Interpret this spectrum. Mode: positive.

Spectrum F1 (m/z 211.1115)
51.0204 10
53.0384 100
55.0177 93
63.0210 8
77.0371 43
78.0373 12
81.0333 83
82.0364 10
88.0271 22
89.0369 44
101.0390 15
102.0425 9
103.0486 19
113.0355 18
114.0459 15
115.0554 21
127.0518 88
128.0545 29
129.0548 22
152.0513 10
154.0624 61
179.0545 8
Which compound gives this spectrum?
Ion formula probably C15H15O+. Retention 1.3 min.
Assigned peaks: m/z 53.0384 C4H5+; m/z 55.0177 C3H3O+; m/z 77.0371 C6H5+; m/z 81.0333 C5H5O+; m/z 89.0369 C7H5+; m/z 101.0390 C8H5+; m/z 115.0554 C9H7+ (loss of C6H8O)

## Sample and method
Organism or sample type: Antarctic bacteria
Mass spectrometer: Agilent QTOF
Study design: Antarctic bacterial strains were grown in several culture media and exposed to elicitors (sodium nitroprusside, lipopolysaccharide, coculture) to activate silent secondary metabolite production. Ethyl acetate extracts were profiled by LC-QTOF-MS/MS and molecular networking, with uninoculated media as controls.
Sample: treatment: lipopolysaccharide (LPS); medium: YES
Title: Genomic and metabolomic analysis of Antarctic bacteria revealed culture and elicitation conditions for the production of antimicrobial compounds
